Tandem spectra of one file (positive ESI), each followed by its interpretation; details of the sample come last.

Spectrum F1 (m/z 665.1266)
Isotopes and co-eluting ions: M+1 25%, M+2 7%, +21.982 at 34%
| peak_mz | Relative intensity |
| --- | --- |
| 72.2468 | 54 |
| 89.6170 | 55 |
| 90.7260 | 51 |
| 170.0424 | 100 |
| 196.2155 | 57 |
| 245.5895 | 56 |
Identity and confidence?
Ion formula C22H30N2NaO20+; adduct and structure open. Another ion of the same compound would help confirm this. Some main peaks are unassigned, so the spectrum may be mixed. Elutes at 12.6 min. Energy setting: 35.

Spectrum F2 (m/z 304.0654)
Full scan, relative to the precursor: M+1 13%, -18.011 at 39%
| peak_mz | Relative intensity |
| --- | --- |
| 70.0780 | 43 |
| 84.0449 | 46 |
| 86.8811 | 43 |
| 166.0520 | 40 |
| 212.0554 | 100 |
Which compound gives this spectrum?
Likely formula C11H15NO10 ([M+H-H2O]+, ion C11H14NO9+). Class: Carboxylic acids and derivatives. Another ion of the same compound would help confirm this. Elutes at 12.7 min. Energy setting: 35.
Peak assignments: 84.0449 C4H6NO+ | 212.0554 C9H10NO5+ (C2H4O4 lost)

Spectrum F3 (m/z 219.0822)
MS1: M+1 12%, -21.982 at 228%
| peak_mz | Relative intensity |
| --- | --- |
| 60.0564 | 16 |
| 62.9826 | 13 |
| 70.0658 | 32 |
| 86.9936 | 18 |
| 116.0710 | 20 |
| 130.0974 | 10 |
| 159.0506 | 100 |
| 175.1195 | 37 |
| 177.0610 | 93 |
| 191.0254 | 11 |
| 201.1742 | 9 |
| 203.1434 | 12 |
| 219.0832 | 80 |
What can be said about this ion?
Small ions: 70.0658 C4H8N+. Possible markers: 70.0658 (proline immonium). Elutes at 12.4 min. Energy setting: 35.

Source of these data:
Organism or sample type: Mus musculus
MS platform: Thermo Q Exactive Orbitrap
Run details: material: placenta; genotype: wild type; method: HILIC, polarity switching, 13C-glucose tracing; chromatography: HILIC; SeQuant ZIC-HILIC (150 x 2.1mm,5um)
Dataset: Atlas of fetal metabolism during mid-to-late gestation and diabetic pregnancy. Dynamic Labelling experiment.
